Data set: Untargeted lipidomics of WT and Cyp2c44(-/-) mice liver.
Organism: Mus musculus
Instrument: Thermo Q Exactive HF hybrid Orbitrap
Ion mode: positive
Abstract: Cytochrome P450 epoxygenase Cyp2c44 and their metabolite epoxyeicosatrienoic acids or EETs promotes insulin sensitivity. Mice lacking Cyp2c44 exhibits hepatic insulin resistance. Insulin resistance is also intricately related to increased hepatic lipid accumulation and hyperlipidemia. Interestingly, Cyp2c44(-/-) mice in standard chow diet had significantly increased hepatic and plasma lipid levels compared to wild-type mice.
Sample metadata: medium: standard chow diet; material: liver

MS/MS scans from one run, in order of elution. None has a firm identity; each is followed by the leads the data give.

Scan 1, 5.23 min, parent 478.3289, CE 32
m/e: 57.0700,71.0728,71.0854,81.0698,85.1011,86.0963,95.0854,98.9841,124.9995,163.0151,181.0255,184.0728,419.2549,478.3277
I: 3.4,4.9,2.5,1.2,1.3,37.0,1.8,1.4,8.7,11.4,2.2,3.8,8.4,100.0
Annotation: Mass differences fit C3H9N to 419.2549. Low-mass fragments fit 86.0963 C5H12N+, 71.0854 C5H11+, 57.0700 C4H9+.

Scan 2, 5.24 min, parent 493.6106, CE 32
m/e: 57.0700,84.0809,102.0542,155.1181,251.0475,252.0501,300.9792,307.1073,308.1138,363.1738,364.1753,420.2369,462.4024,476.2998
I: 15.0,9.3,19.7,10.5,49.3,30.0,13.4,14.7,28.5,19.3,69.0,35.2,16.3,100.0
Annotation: Low-mass fragments fit 155.1181 C8H15N2O+, 102.0542 C4H8NO2+, 84.0809 C5H10N+, 57.0700 C4H9+.

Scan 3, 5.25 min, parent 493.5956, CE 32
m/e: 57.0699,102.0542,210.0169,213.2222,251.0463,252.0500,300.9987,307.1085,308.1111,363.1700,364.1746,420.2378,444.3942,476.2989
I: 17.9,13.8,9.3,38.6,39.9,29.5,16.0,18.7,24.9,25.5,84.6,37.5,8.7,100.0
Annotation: Low-mass fragments fit 102.0542 C4H8NO2+, 57.0699 C4H9+.

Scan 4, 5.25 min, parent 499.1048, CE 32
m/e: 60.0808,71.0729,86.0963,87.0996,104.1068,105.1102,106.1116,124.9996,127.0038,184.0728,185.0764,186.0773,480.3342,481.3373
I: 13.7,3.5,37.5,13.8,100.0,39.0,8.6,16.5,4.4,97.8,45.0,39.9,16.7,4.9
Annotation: Low-mass fragments fit 104.1068 C5H14NO+, 86.0963 C5H12N+, 60.0808 C3H10N+. The spectrum may be mixed.

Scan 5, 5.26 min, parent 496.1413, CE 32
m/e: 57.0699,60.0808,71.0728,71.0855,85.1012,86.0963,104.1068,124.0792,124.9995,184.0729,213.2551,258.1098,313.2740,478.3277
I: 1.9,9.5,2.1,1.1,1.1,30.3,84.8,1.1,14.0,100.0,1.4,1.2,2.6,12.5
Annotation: Formula candidates: C20H27NNaO12+ (84% of fragment height). Low-mass fragments fit 104.1068 C5H14NO+, 86.0963 C5H12N+, 60.0808 C3H10N+. The spectrum may be mixed.

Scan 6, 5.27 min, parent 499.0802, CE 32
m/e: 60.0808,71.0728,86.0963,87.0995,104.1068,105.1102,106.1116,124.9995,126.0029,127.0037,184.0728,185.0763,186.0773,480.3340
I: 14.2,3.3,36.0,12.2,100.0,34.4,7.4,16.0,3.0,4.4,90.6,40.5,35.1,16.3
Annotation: Low-mass fragments fit 104.1068 C5H14NO+, 86.0963 C5H12N+, 60.0808 C3H10N+.

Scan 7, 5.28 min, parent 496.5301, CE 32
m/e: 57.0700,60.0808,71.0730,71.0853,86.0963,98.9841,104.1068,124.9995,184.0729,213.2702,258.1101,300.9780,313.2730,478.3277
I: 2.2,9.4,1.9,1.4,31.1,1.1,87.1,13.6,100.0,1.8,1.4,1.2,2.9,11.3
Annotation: Low-mass fragments fit 104.1068 C5H14NO+, 86.0963 C5H12N+, 60.0808 C3H10N+. The spectrum may be mixed.

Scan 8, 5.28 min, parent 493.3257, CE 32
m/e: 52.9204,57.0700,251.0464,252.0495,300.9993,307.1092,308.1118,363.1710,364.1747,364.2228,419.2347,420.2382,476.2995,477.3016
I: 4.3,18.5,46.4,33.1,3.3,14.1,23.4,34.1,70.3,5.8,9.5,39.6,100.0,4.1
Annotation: Tentative composition C28H47NO4P+. The selected precursor is its M+1 isotope peak. The spectrum may be mixed.

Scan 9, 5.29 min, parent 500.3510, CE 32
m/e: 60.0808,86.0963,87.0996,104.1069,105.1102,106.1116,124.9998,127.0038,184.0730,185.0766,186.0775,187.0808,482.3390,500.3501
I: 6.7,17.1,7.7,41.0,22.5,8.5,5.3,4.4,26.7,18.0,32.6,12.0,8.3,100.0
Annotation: Mass differences fit H2O to 482.3390. Low-mass fragments fit 104.1069 C5H14NO+, 86.0963 C5H12N+, 60.0808 C3H10N+.

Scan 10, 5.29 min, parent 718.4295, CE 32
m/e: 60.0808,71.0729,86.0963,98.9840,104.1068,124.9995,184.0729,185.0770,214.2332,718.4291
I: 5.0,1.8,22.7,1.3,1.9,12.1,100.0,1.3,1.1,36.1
ion: C3H10N+,-,C5H12N+,-,-,C2H6O4P+,C5H15NO4P+,-,-,precursor
Annotation: Probably PC 28:4;O3, C36H64NO11P, as [M+H]+. (p = 0.74)

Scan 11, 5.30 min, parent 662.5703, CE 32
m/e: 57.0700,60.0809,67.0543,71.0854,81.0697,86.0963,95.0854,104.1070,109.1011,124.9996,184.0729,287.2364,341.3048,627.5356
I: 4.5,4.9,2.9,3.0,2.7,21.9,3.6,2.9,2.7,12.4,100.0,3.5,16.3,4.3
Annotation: Formula candidates: C39H77NNaO5+ (93% of fragment height). Low-mass fragments fit 86.0963 C5H12N+.

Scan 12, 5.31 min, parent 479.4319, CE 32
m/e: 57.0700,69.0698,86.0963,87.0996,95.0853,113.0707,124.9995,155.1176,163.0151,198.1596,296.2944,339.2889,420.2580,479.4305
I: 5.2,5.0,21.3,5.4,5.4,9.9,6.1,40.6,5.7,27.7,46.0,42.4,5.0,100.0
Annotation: Formula candidates: C28H55N4O2+ (82% of fragment height). Low-mass fragments fit 113.0707 C5H9N2O+, 95.0853 C7H11+, 86.0963 C5H12N+, 69.0698 C5H9+, 57.0700 C4H9+.

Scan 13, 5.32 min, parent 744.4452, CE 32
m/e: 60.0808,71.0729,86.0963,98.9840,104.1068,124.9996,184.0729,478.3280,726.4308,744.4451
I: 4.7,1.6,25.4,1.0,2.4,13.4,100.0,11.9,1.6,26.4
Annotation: Formula candidates: C38H67NO11P+ (100% of fragment height). Top candidate: [M+H]+ of C38H66NO11P. Under C38H67NO11P+: peaks explained: 478.3280 C24H49NO6P+, 184.0729 C5H15NO4P+, 124.9996 C2H6O4P+, 86.0963 C5H12N+, 60.0808 C3H10N+.

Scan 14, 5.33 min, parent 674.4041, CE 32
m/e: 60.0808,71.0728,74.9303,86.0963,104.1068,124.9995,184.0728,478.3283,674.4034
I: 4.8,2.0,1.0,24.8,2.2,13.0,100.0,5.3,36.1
ion: C3H10N+,-,-,C5H12N+,-,C2H6O4P+,C5H15NO4P+,-,precursor
Annotation: Likely formula C34H60NO10P ([M+H]+, ion C34H61NO10P+). Class: Glycerophospholipids. (p = 0.72)

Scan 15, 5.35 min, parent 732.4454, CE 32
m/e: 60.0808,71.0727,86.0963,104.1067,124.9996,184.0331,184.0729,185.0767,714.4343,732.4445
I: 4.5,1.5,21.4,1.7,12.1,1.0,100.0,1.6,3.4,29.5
ion: C3H10N+,-,C5H12N+,-,C2H6O4P+,-,C5H15NO4P+,-,-,precursor
Annotation: Tentative composition C37H67NO11P+. (p = 0.65)

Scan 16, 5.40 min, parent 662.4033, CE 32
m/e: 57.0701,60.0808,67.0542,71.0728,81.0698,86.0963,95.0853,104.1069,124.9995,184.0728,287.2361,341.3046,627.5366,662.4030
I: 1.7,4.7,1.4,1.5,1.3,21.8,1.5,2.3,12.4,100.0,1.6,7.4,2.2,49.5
ion: -,C3H10N+,-,-,-,C5H12N+,-,-,C2H6O4P+,C5H15NO4P+,-,C21H41O3+,-,precursor
Annotation: Tentative composition C33H61NO10P+.

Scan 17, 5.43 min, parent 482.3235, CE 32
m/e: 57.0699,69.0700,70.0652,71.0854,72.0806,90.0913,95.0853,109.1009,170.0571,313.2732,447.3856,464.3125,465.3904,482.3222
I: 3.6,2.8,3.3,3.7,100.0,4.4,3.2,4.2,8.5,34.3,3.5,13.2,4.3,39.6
ion: -,-,-,-,C4H10N+,C4H12NO+,-,C8H13+,C4H13NO4P+,C19H37O3+,-,C23H47NO6P+ loss of H2O,-,precursor
Annotation: Tentatively CCCCCCCCCCCCCCCC(=O)OCC(O)COP(=O)(O)OCCN(C)C or a related isomer (C23H48NO7P, [M+H]+). Class: Glycerophospholipids. (p = 0.52).
Structure candidates for C23H48NO7P [M+H]+, most likely first: 52% CCCCCCCCCCCCCCCC(=O)OCC(O)COP(=O)(O)OCCN(C)C | 3% CCCCCCCCCCCCCCCC(=O)OC(CO)COP(=O)(O)OCCN(C)C (in silico) | 45% none of these

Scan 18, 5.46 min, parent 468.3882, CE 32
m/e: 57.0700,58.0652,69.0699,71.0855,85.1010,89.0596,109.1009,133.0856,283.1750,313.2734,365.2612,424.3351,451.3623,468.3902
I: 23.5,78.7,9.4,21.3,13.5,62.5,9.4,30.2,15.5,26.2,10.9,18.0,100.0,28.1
ion: C4H9+,-,C5H9+,C5H11+,C6H13+,-,C8H13+,-,C12H27O7+,-,-,-,C24H51O7+ loss of NH3,precursor
Annotation: Tentative composition C24H54NO7+. This scan alone may not settle the call. (p = 0.89)

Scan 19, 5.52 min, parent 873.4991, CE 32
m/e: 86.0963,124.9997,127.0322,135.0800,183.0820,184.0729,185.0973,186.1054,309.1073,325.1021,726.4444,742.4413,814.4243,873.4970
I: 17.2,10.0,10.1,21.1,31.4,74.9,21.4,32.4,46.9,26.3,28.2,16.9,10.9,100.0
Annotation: Mass differences fit C3H9N to 814.4243. Low-mass fragments fit 86.0963 C5H12N+.

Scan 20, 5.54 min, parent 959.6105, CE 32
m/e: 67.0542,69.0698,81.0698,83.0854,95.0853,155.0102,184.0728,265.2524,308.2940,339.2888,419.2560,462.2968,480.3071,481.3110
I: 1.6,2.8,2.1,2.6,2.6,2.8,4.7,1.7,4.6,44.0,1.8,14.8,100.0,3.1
ion: -,-,-,-,-,-,C5H15NO4P+,-,C20H38NO+,C21H39O3+,-,-,-,-
Annotation: Tentative composition C46H93N2O14P2+. Class: Glycerophospholipids. (p = 0.78)

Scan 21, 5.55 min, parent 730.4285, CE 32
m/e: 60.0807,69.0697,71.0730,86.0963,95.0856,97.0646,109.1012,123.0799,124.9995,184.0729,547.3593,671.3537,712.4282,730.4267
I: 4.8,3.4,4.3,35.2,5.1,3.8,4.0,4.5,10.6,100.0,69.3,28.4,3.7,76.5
ion: C3H10N+,-,-,C5H12N+,C7H11+,-,C8H13+,-,-,-,-,C32H57NaO11P+ loss of C3H9N,-,precursor
Annotation: Tentative composition C35H66NNaO11P+. Class: Glycerophospholipids. (p = 0.89)

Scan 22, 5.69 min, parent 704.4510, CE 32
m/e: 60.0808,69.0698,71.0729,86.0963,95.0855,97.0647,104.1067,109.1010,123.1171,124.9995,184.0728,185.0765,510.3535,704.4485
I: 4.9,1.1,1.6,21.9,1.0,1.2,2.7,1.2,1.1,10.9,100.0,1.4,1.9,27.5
ion: C3H10N+,-,-,C5H12N+,-,-,-,-,-,C2H6O4P+,C5H15NO4P+,-,-,precursor
Annotation: A weak lead: PC 28:3;O2, C36H66NO10P, [M+H]+. (p = 0.66)

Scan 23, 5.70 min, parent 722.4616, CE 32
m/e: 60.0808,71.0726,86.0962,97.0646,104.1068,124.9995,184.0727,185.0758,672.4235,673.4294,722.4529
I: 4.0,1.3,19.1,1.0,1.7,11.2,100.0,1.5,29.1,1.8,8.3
ion: C3H10N+,-,C5H12N+,-,-,C2H6O4P+,C5H15NO4P+,-,C35H63NO9P+ loss of CH6O2,-,precursor
Annotation: A weak lead: PC 28:2;O3, C36H68NO11P, [M+H]+. (p = 0.69)

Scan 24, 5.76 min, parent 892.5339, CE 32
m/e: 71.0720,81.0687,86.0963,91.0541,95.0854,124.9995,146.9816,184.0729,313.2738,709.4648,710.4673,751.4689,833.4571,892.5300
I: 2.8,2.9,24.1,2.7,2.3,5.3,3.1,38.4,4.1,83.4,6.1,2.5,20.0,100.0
ion: -,-,C5H12N+,-,-,-,-,-,C19H37O3+,-,-,-,C43H71NaO12P+ loss of C3H9N,precursor
Annotation: A weak lead: PC 38:6;O4, C46H80NO12P, [M+Na]+. (p = 0.70)

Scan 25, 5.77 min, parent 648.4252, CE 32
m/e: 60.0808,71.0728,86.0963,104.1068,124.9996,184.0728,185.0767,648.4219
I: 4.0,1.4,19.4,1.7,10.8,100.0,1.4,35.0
ion: C3H10N+,-,C5H12N+,-,C2H6O4P+,C5H15NO4P+,-,precursor
Annotation: Tentative composition C33H63NO9P+.

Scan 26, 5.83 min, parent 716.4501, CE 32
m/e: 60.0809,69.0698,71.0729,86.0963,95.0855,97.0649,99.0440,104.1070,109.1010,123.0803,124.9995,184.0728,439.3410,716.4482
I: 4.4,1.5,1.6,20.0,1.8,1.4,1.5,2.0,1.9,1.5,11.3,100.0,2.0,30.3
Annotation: Formula candidates: C42H63NNaO7+ (94% of fragment height). Low-mass fragments fit 86.0963 C5H12N+.

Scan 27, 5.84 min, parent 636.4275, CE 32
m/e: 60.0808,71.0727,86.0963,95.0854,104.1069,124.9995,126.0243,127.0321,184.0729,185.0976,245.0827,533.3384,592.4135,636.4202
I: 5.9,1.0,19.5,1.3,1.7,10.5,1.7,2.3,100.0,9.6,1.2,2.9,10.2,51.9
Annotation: Low-mass fragments fit 86.0963 C5H12N+, 60.0808 C3H10N+.

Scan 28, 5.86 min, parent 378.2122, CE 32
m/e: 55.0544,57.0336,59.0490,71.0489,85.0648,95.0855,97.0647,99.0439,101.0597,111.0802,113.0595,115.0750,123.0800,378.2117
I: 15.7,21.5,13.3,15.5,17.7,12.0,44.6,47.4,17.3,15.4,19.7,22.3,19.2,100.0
ion: C4H7+,C3H5O+,C3H7O+,C4H7O+,C5H9O+,C7H11+,C6H9O+,C5H7O2+,C5H9O2+,C7H11O+,C6H9O2+,C6H11O2+,-,precursor
Annotation: Likely formula C17H28O8 ([M+NH4]+, ion C17H32NO8+). (p = 0.75)

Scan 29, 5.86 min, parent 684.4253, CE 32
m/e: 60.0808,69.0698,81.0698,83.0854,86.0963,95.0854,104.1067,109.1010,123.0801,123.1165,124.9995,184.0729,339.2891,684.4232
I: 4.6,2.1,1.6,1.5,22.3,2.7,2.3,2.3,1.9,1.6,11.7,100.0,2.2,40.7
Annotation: Formula candidates: C36H63NO9P+ (100% of fragment height). Low-mass fragments fit 86.0963 C5H12N+.
